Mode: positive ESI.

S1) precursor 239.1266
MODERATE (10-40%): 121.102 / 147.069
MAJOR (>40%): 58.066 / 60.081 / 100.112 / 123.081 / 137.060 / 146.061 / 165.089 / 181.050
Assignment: Small ions: 137.060 C8H9O2+, 123.081 C8H11O+, 121.102 C9H13+, 100.112 C6H14N+, 60.081 C3H10N+, 58.066 C3H8N+. No formula scored well. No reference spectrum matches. tR 4.1 min.

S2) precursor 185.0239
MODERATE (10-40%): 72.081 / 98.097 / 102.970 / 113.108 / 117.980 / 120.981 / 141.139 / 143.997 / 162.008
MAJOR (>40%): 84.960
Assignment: Likely inorganic or metal-containing ion. This scan alone may not settle the call. Estimated probability 0.78. tR 4.2 min.

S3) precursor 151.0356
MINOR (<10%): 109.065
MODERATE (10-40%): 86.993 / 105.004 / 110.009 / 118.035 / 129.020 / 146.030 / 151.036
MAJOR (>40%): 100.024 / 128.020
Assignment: Reads as magnesium adduct ion (MgC5H7N2O2+). Estimated probability 0.79. tR 4.7 min.

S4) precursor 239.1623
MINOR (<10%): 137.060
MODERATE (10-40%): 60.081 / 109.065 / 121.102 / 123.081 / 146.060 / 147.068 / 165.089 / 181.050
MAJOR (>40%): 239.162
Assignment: Small ions: 60.081 C3H10N+. No formula scored well. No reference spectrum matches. tR 4.1 min.

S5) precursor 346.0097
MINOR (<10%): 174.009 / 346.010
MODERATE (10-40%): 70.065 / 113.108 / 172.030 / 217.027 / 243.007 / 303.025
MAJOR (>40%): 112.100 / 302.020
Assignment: Mass differences fit CO2 to 302.020. Small ions: 113.108 C6H13N2+, 70.065 C4H8N+. Possible markers: 70.065 (proline immonium). No formula scored well. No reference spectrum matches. tR 4.6 min.

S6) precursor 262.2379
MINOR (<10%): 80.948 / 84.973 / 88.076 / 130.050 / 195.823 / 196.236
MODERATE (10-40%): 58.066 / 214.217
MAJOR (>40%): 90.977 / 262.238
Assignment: Ion formula C14H32NO3+; adduct and structure open. This scan alone may not settle the call. tR 4.5 min.

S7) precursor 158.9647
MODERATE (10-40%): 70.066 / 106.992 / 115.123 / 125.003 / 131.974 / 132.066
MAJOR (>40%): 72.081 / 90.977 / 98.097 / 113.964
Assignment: Likely inorganic or metal-containing ion. This scan alone may not settle the call. Estimated probability 0.77. tR 4.5 min.

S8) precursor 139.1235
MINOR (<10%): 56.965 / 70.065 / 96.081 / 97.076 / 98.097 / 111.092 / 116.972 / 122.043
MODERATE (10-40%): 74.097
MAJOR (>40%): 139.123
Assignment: Tentative composition C8H15N2+. The call may need more than this one scan. Estimated probability 0.73. tR 4.3 min.
Fragment ions: 139.123 = C8H15N2+ (precursor); 111.092 = C6H11N2+; 98.097 = C6H12N+; 97.076 = C5H9N2+; 96.081 = C6H10N+; 74.097 = C4H12N+; 70.065 = C4H8N+

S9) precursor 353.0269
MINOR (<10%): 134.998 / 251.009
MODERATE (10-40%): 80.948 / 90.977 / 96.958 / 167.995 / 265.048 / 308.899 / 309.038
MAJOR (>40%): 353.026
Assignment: Likely inorganic or metal-containing ion. This scan alone may not settle the call. Estimated probability 0.78. tR 4.4 min.

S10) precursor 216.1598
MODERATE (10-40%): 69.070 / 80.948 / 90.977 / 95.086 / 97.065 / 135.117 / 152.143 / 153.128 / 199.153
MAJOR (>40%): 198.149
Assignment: C11H22NO3+; most likely C11H21NO3 as [M+H]+. No structure assigned. Estimated probability 0.86. tR 4.2 min.
Fragment ions: 198.149 = C11H20NO2+; 153.128 = C10H17O+; 152.143 = C10H18N+; 135.117 = C10H15+; 97.065 = C6H9O+; 95.086 = C7H11+; 69.070 = C5H9+
Candidates for C11H21NO3 [M+H]+, with the chance of each: 17% 11-amino-11-oxoundecanoic acid, NC(=O)CCCCCCCCCC(=O)O (in silico); 83% something else

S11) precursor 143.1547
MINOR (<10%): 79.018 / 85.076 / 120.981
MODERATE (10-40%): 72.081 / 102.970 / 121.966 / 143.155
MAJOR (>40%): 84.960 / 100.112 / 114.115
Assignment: C8H19N2+; most likely C8H18N2 as [M+H]+. No structure assigned. Estimated probability 0.75. tR 4.5 min.
Fragment ions: 143.155 = C8H19N2+ (precursor); 100.112 = C6H14N+; 85.076 = C4H9N2+; 72.081 = C4H10N+

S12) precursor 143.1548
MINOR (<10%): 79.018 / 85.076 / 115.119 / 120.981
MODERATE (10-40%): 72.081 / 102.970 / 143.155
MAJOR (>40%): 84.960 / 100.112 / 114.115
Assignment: C8H19N2+; most likely C8H18N2 as [M+H]+. No structure assigned. Estimated probability 0.75. tR 4.1 min.
Fragment ions: 143.155 = C8H19N2+ (precursor); 100.112 = C6H14N+; 85.076 = C4H9N2+; 72.081 = C4H10N+

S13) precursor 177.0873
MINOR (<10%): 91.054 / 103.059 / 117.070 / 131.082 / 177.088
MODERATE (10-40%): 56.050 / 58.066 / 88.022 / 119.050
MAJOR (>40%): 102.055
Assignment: [M+H]+ of C6H12N2O4, probably Ethylenediaminediacetic acid, O=C(O)CNCCNCC(=O)O. Estimated probability 0.71. tR 4.2 min.
Fragment ions: 177.088 = C6H13N2O4+ (precursor); 131.082 = C5H11N2O2+; 102.055 = C4H8NO2+ (*CCNCC(=O)O); 58.066 = C3H8N+; 56.050 = C3H6N+
Candidates for C6H12N2O4 [M+H]+, with the chance of each: 71% Ethylenediaminediacetic acid, O=C(O)CNCCNCC(=O)O; 11% 2-[2-aminoethyl(carboxymethyl)amino]acetic acid, NCCN(CC(=O)O)CC(=O)O; 18% something else

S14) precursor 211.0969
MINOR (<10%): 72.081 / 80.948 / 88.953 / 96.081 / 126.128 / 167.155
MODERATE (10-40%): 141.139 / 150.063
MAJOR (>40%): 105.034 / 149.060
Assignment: C11H15O4+; most likely C11H14O4 as [M+H]+. No structure assigned. This scan alone may not settle the call. Estimated probability 0.78. tR 4.2 min.
Fragment ions: 149.060 = C9H9O2+; 105.034 = C7H5O+
Candidates for C11H14O4 [M+H]+, with the chance of each: 34% 2-(2-Hydroxyethoxy)ethyl benzoate, O=C(OCCOCCO)c1ccccc1; 12% 2-(methoxymethoxy)ethyl benzoate, COCOCCOC(=O)c1ccccc1; 54% something else

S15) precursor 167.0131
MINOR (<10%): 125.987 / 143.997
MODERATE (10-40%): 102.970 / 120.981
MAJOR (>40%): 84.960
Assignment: Likely inorganic or metal-containing ion. Estimated probability 0.80. tR 4.2 min.

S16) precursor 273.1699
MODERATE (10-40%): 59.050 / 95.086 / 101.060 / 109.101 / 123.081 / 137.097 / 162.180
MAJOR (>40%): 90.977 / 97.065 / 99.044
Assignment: Tentative composition C14H25O5+. Estimated probability 0.79. tR 4.2 min.
Fragment ions: 137.097 = C9H13O+; 123.081 = C8H11O+; 109.101 = C8H13+; 101.060 = C5H9O2+; 99.044 = C5H7O2+; 97.065 = C6H9O+; 95.086 = C7H11+; 59.050 = C3H7O+

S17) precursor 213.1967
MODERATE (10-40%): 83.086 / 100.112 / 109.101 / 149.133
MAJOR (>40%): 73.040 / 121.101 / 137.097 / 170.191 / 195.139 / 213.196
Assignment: C12H25N2O+; most likely C12H24N2O as [M+H]+. No structure assigned. Estimated probability 0.83. tR 4.7 min.
Fragment ions: 213.196 = C12H25N2O+ (precursor); 170.191 = C11H24N+; 149.133 = C11H17+; 121.101 = C9H13+; 109.101 = C8H13+; 100.112 = C6H14N+; 83.086 = C6H11+; 73.040 = C2H5N2O+

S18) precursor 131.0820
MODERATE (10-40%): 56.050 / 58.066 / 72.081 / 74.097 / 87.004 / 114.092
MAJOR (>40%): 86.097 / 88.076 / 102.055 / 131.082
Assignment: C5H11N2O2+; most likely C5H10N2O2 as [M+H]+. No structure assigned. Estimated probability 0.86. tR 4.1 min.
Fragment ions: 131.082 = C5H11N2O2+ (precursor); 102.055 = C4H8NO2+; 88.076 = C4H10NO+; 72.081 = C4H10N+; 58.066 = C3H8N+; 56.050 = C3H6N+
Candidates for C5H10N2O2 [M+H]+, with the chance of each: 26% 2-imidazolidin-1-ylacetic acid, O=C(O)CN1CCNC1; 74% something else

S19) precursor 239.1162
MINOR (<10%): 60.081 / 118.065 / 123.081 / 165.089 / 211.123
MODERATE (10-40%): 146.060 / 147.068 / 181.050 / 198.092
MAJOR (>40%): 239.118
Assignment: Small ions: 123.081 C8H11O+, 118.065 C8H8N+, 60.081 C3H10N+. No formula scored well. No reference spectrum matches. tR 4.2 min.

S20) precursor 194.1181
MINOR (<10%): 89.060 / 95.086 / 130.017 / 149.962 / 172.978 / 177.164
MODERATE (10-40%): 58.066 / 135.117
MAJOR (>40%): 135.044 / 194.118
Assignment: Tentative composition C11H16NO2+. Estimated probability 0.83. tR 3.9 min.
Fragment ions: 194.118 = C11H16NO2+ (precursor); 135.117 = C10H15+; 135.044 = C8H7O2+; 95.086 = C7H11+; 58.066 = C3H8N+

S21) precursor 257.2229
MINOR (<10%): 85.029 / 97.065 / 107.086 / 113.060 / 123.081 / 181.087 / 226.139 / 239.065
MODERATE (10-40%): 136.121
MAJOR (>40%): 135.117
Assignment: Small ions: 135.117 C10H15+, 113.060 C6H9O2+, 107.086 C8H11+, 97.065 C6H9O+, 85.029 C4H5O2+. Tentative formulas, best first: C14H29N2O2+ 0.30. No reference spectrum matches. tR 4.0 min.

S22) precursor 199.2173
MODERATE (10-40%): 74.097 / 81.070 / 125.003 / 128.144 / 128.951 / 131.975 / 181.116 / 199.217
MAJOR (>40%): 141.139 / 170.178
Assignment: Tentative composition C12H27N2+. This scan alone may not settle the call. Estimated probability 0.71. tR 4.6 min.
Fragment ions: 199.217 = C12H27N2+ (precursor); 141.139 = C8H17N2+; 128.144 = C8H18N+; 81.070 = C6H9+; 74.097 = C4H12N+

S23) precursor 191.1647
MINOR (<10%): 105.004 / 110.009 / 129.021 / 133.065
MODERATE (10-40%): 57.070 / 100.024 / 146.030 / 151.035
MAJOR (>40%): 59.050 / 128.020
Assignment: C10H23O3+; most likely C10H22O3 as [M+H]+. No structure assigned. Much of the strong signal is not assigned to this ion. tR 4.7 min.

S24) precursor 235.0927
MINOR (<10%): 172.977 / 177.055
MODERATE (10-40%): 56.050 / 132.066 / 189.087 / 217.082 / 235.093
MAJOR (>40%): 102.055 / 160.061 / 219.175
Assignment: [M+H]+ of C8H14N2O6; a weak lead is Ethylenediaminetriacetic acid, O=C(O)CNCCN(CC(=O)O)CC(=O)O or something close to it. Estimated probability 0.52. tR 4.6 min.
Fragment ions: 235.093 = C8H15N2O6+ (precursor); 217.082 = C8H13N2O5+; 189.087 = C7H13N2O4+; 160.061 = C6H10NO4+; 132.066 = C5H10NO3+; 102.055 = C4H8NO2+; 56.050 = C3H6N+
Candidates for C8H14N2O6 [M+H]+, with the chance of each: 48% Ethylenediaminetriacetic acid, O=C(O)CNCCN(CC(=O)O)CC(=O)O; 52% something else

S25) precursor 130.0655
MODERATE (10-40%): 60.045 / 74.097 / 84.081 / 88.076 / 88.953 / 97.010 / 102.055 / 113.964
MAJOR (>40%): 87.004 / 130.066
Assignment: Tentative composition C9H8N+. May be an in-source fragment. Much of the strong signal is not assigned to this ion. tR 4.5 min.

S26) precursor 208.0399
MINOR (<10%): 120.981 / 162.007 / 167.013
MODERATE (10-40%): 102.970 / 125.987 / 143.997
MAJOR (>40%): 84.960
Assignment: Reads as calcium adduct ion (CaC7H10N3O2+). Estimated probability 0.80. tR 4.5 min.

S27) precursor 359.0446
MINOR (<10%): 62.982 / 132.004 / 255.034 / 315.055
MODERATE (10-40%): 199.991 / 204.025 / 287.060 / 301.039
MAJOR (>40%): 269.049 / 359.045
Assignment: Mass differences fit CO2 to 315.055. Tentative formulas, best first: C9H12N4NaO10+ 0.28. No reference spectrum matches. tR 4.3 min.

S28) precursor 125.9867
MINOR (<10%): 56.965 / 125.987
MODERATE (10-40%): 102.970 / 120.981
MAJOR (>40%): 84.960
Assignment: Reads as calcium adduct ion (CaC3H4NO2+). Estimated probability 0.65. tR 4.3 min.

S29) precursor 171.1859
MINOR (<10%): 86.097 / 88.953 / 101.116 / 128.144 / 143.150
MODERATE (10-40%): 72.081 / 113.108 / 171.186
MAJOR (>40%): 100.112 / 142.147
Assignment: C10H23N2+; most likely C10H22N2 as [M+H]+. No structure assigned. Estimated probability 0.88. tR 4.3 min.
Fragment ions: 171.186 = C10H23N2+ (precursor); 128.144 = C8H18N+; 113.108 = C6H13N2+; 100.112 = C6H14N+; 86.097 = C5H12N+; 72.081 = C4H10N+
Candidates for C10H22N2 [M+H]+, with the chance of each: 15% N,N,N',N'-tetraethylethene-1,2-diamine, CCN(C=CN(CC)CC)CC; 85% something else

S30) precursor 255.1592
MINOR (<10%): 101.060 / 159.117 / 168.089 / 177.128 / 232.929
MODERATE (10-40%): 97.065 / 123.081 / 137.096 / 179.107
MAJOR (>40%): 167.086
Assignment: C14H23O4+; most likely C14H22O4 as [M+H]+. No structure assigned. Estimated probability 0.84. tR 4.2 min.
Fragment ions: 179.107 = C11H15O2+; 177.128 = C12H17O+; 167.086 = C13H11+; 159.117 = C12H15+; 137.096 = C9H13O+; 123.081 = C8H11O+; 101.060 = C5H9O2+; 97.065 = C6H9O+

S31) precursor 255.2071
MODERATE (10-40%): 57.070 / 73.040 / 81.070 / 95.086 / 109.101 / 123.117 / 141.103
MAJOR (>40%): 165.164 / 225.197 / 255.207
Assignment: Tentative composition C14H27N2O2+. Estimated probability 0.85. tR 4.6 min.
Fragment ions: 255.207 = C14H27N2O2+ (precursor); 225.197 = C13H25N2O+; 165.164 = C12H21+; 141.103 = C7H13N2O+; 123.117 = C9H15+; 109.101 = C8H13+; 95.086 = C7H11+; 81.070 = C6H9+; 73.040 = C2H5N2O+; 57.070 = C4H9+

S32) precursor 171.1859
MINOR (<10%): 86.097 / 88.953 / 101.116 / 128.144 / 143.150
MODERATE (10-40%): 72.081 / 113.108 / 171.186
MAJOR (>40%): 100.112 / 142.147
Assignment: C10H23N2+; most likely C10H22N2 as [M+H]+. No structure assigned. Estimated probability 0.88. tR 4.6 min.
Fragment ions: 171.186 = C10H23N2+ (precursor); 113.108 = C6H13N2+; 100.112 = C6H14N+; 86.097 = C5H12N+; 72.081 = C4H10N+
Candidates for C10H22N2 [M+H]+, with the chance of each: 15% N,N,N',N'-tetraethylethene-1,2-diamine, CCN(C=CN(CC)CC)CC; 85% something else

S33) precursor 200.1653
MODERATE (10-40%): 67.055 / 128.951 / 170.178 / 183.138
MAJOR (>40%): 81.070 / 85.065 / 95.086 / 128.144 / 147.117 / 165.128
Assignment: Tentative composition C11H22NO2+. This scan alone may not settle the call. Estimated probability 0.83. tR 4.5 min.
Fragment ions: 183.138 = C11H19O2+; 165.128 = C11H17O+; 147.117 = C11H15+; 95.086 = C7H11+; 85.065 = C5H9O+; 81.070 = C6H9+; 67.055 = C5H7+

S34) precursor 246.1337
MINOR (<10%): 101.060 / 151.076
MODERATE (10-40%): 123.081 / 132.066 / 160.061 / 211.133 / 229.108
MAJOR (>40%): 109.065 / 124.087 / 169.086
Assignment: C11H20NO5+; most likely C11H16O5 as [M+NH4]+. No structure assigned. Estimated probability 0.97. tR 4.2 min.
Fragment ions: 229.108 = C11H17O5+; 169.086 = C9H13O3+; 160.061 = C6H10NO4+; 151.076 = C9H11O2+; 123.081 = C8H11O+; 109.065 = C7H9O+; 101.060 = C5H9O2+

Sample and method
Species: Rattus norvegicus
MS platform: Q Exactive
Time: baseline
Sex: male
Project: Nicotine Feeding Response Metabolomics
Keywords: nicotine, untargetted metabolomics
